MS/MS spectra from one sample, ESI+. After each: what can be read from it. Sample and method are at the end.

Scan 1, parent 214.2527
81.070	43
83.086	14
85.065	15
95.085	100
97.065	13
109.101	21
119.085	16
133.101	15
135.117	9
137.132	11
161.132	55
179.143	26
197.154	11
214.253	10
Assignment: Ion formula probably C14H32N+. RT = 8.7 min

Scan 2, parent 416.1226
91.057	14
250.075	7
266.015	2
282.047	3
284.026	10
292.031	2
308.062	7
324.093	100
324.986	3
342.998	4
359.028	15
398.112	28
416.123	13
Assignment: Neutral losses: H2O to 398.112. Candidate ion formulas, none certain: C18H27ClN3O2S2+, score 0.08. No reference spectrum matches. RT = 9.0 min

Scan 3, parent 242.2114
81.070	15	C6H9+
83.086	17	C6H11+
93.070	7	C7H9+
95.086	27	C7H11+
97.101	12	C7H13+
109.101	21	C8H13+
121.065	38	C8H9O+
123.117	11	C9H15+
149.096	100
165.037	20
179.180	8	C13H23+
189.164	14	C14H21+
207.138	6
242.213	10	precursor
Assignment: The ion is C14H28NO2+. RT = 8.6 min

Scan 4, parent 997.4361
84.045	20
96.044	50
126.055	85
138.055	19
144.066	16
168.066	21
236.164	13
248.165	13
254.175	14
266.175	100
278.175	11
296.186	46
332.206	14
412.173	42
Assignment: Low-mass fragments fit 168.066 C8H10NO3+, 144.066 C6H10NO3+, 138.055 C7H8NO2+, 126.055 C6H8NO2+, 96.044 C5H6NO+, 84.045 C4H6NO+. Commonly read as 84.045 (glutamate or glutamine fragment), though other structures fit. No formula scored well. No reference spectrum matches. RT = 8.5 min

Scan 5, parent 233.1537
123.117	14	C9H15+
131.086	14	C10H11+
133.101	14	C10H13+
145.101	12	C11H13+
157.101	19	C12H13+
159.117	27	C12H15+
171.138	100
173.096	16	C12H13O+
173.133	25	C13H17+
175.112	23	C12H15O+
191.143	14	C13H19O+
215.107	15
215.143	17	C15H19O+
233.153	47	precursor
Assignment: The ion is C15H21O2+. RT = 8.7 min

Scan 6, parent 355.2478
81.070	33	C6H9+
95.049	100	C6H7O+
95.086	36	C7H11+
97.065	94	C6H9O+
107.085	25	C8H11+
109.101	25	C8H13+
113.060	29	C6H9O2+
117.091	23	C6H13O2+
121.101	26	C9H13+
135.101	45	C6H15O3+
137.096	30	C9H13O+
139.112	44	C9H15O+
155.107	82	C9H15O2+
279.042	26
Assignment: Likely formula C20H34O5 ([M+H]+, ion C20H35O5+). RT = 9.1 min

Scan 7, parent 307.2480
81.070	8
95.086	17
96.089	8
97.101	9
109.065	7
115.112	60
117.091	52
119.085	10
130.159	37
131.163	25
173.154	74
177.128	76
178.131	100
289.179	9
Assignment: Ion formula probably C16H35O5+. A better scan would help confirm this. RT = 9.2 min

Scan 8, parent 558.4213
97.065	3
99.081	4
101.096	4
115.075	12	C6H11O2+
117.091	100	C6H13O2+
175.133	40	C9H19O3+
233.175	15	C12H25O4+
291.216	3
541.394	3
Assignment: Tentatively PPG (9), CC(O)COC(C)COC(C)COC(C)COC(C)COC(C)COC(C)COC(C)COC(C)CO (C27H56O10, [M+NH4]+). Class: Organooxygen compounds. RT = 8.6 min.
Chance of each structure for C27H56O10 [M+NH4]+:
  PPG (9), CC(O)COC(C)COC(C)COC(C)COC(C)COC(C)COC(C)COC(C)COC(C)CO: 67%
  other: 33%

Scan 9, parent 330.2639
95.049	54	C6H7O+
95.086	24	C7H11+
119.085	33	C9H11+
121.101	45	C9H13+
127.075	86	C7H11O2+
145.101	51	C11H13+
147.080	24	C10H11O+
161.096	33	C11H13O+
161.133	42	C12H17+
163.112	29	C11H15O+
185.132	51
203.143	100
221.154	95
253.180	44	C15H25O3+
Assignment: Likely formula C18H32O4 ([M+NH4]+, ion C18H36NO4+). A better scan would help confirm this. RT = 8.9 min

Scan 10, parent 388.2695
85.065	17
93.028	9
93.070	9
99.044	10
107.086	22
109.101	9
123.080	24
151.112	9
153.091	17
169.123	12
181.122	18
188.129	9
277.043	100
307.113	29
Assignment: The ion is C20H38NO6+. A better scan would help confirm this. RT = 8.5 min

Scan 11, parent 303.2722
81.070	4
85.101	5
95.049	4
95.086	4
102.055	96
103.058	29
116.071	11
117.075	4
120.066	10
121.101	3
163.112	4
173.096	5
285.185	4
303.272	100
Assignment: [M+H]+ of C17H35NO3; a weak lead is CCCCCCCCCCCCCNC(C(=O)O)C(C)O or something close to it. The selected precursor is its M+1 isotope peak. RT = 9.1 min

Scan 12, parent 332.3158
81.070	6	C6H9+
88.076	8	C4H10NO+
95.086	10	C7H11+
107.085	7	C8H11+
113.096	6	C7H13O+
118.086	10	C5H12NO2+
123.117	7	C9H15+
127.112	6	C8H15O+
143.107	15	C8H15O2+
156.066	8
270.279	43	C17H36NO+
278.220	11
296.231	16
332.318	100	precursor
Assignment: Ion formula probably C19H42NO3+. RT = 9.2 min

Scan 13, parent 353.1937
103.075	100	C5H11O2+
109.101	4	C8H13+
251.047	17
353.192	13	precursor
Assignment: Ion formula probably C17H30NaO6+. This ion alone may not settle the call. RT = 9.3 min

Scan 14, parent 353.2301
103.075	100	C5H11O2+
251.047	19
353.230	17	precursor
Assignment: Likely formula C18H34O5 ([M+Na]+, ion C18H34NaO5+). A better scan would help confirm this. RT = 9.2 min

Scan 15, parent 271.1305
81.070	19	C6H9+
93.070	13	C7H9+
95.086	24	C7H11+
107.085	22	C8H11+
109.101	17	C8H13+
121.101	23	C9H13+
133.101	18	C10H13+
147.117	12	C11H15+
161.133	12	C12H17+
195.120	14
218.162	25
235.169	31
236.173	30
271.131	100	precursor
Assignment: The ion is C15H20NaO3+. This ion alone may not settle the call. RT = 8.9 min

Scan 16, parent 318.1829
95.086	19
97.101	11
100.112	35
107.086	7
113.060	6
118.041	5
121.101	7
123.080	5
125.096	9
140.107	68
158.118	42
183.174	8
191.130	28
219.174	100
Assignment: Low-mass fragments fit 158.118 C8H16NO2+, 140.107 C8H14NO+, 125.096 C8H13O+, 121.101 C9H13+, 113.060 C6H9O2+, 107.086 C8H11+, 100.112 C6H14N+, 97.101 C7H13+, 95.086 C7H11+. No formula scored well. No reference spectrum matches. RT = 9.1 min

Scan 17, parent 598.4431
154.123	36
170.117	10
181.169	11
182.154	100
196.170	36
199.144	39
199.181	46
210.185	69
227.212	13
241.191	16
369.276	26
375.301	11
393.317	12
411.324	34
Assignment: Low-mass fragments fit 170.117 C9H16NO2+, 154.123 C9H16NO+. Candidate ion formulas, none certain: C32H60N3O7+, score 0.19. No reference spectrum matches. RT = 8.8 min

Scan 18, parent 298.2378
77.060	12	C3H9O2+
95.049	100	C6H7O+
95.086	20	C7H11+
96.053	56
97.065	57	C6H9O+
98.068	27
113.060	13	C6H9O2+
119.086	14	C9H11+
121.101	15	C9H13+
122.105	12
171.102	14	C9H15O3+
172.105	17
235.170	20	C15H23O2+
263.164	13
Assignment: Ion formula probably C17H32NO3+. RT = 8.9 min

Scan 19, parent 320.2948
81.070	7	C6H9+
83.086	6	C6H11+
91.054	34	C7H7+
97.101	8	C7H13+
103.075	5
136.112	23	C9H14N+
147.117	9	C11H15+
165.127	11	C11H17O+
183.174	8	C12H23O+
209.154	13
211.096	6
212.238	6	C14H30N+
228.233	4	C14H30NO+
320.295	100	precursor
Assignment: Likely formula C21H38NO ([M]+, ion C21H38NO+). Class: Benzene and substituted derivatives. RT = 8.6 min.
Chance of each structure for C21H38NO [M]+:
  benzyl-(2-hydroxydodecyl)-dimethylazanium, CCCCCCCCCCC(O)C[N+](C)(C)Cc1ccccc1: 9%
  CCCCCCCCCCCC(O)[N+](C)(C)Cc1ccccc1 (in silico): 6%
  other: 85%

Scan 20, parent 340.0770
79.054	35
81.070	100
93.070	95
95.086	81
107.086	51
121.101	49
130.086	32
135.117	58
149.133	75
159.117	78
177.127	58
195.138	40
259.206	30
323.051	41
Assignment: Neutral losses: NH3 to 323.051. Low-mass fragments fit 135.117 C10H15+, 130.086 C6H12NO2+, 121.101 C9H13+, 107.086 C8H11+, 95.086 C7H11+, 93.070 C7H9+, 81.070 C6H9+, 79.054 C6H7+. Candidate ion formulas, none certain: C16H19ClNO3S+, score 0.36. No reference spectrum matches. RT = 9.2 min

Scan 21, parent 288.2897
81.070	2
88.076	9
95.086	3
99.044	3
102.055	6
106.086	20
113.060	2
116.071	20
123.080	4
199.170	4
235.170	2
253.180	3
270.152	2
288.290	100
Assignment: The ion is C17H38NO2+. RT = 8.7 min

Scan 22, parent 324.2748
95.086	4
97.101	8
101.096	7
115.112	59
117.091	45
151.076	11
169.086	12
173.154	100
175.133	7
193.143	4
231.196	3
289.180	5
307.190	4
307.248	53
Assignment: Neutral losses: NH3 to 307.248. Low-mass fragments fit 117.091 C6H13O2+, 115.112 C7H15O+, 101.096 C6H13O+, 97.101 C7H13+. No formula scored well. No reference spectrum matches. RT = 9.2 min

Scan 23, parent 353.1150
103.075	100	C5H11O2+
251.047	18	C12H12O4P+
Assignment: Likely formula C17H21O6P ([M+H]+, ion C17H22O6P+). Class: Organic phosphoric acids and derivatives. RT = 9.3 min.
Chance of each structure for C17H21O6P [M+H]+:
  COCCOCCOP(=O)(Oc1ccccc1)Oc1ccccc1 (in silico): 18%
  other: 82%

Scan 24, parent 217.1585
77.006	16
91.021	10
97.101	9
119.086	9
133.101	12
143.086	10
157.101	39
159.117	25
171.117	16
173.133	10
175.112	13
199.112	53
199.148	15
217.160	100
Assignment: Neutral losses: H2O to 199.148, C3H6 to 175.112, C2H6O to 171.117. Low-mass fragments fit 173.133 C13H17+, 171.117 C13H15+, 159.117 C12H15+, 157.101 C12H13+, 143.086 C11H11+, 133.101 C10H13+, 119.086 C9H11+, 97.101 C7H13+. No formula scored well. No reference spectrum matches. RT = 9.0 min

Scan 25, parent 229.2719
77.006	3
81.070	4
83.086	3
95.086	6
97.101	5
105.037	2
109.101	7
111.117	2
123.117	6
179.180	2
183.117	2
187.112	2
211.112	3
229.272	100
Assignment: No formula scored well. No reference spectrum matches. RT = 9.2 min

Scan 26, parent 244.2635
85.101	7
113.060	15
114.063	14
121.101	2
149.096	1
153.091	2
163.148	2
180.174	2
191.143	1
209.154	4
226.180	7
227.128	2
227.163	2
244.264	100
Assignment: Ion formula probably C15H34NO+. This ion alone may not settle the call. RT = 8.6 min

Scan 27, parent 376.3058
81.070	16	C6H9+
83.049	23	C5H7O+
93.070	21	C7H9+
95.086	30	C7H11+
107.085	15	C8H11+
109.101	15	C8H13+
113.096	24	C7H13O+
121.101	23	C9H13+
139.112	16	C9H15O+
147.117	18	C11H15+
165.127	16	C11H17O+
185.118	18	C10H17O3+
277.216	42	C18H29O2+
295.227	100	C18H31O3+
Assignment: Likely formula C20H38O5 ([M+NH4]+, ion C20H42NO5+). RT = 9.2 min

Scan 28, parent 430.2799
87.044	51	C4H7O2+
103.039	100	C4H7O3+
133.065	20	C9H9O+
135.080	17	C9H11O+
147.081	11	C10H11O+
149.096	12	C10H13O+
161.096	12	C11H13O+
175.112	15	C12H15O+
187.112	12	C13H15O+
219.138	11	C14H19O2+
293.175	23
311.149	24
325.165	68
339.180	82
Assignment: Ion formula probably C22H40NO7+. RT = 9.1 min

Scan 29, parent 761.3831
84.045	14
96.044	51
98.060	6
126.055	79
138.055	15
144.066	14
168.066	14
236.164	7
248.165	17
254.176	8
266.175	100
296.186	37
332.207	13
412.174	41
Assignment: Low-mass fragments fit 168.066 C8H10NO3+, 144.066 C6H10NO3+, 138.055 C7H8NO2+, 126.055 C6H8NO2+, 98.060 C5H8NO+, 96.044 C5H6NO+, 84.045 C4H6NO+. No formula scored well. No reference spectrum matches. RT = 8.7 min

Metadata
Source given for the study: environmental samples
Acquired on: Q Exactive
Preparation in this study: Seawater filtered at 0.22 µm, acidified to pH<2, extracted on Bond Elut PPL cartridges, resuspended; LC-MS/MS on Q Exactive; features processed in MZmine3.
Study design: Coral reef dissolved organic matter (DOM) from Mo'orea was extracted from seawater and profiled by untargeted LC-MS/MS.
Material: seawater DOM (PPL extract)
Method: Q Exactive LC-MS/MS, PPL extract
Setting: coral reef, Mo'orea
Dataset: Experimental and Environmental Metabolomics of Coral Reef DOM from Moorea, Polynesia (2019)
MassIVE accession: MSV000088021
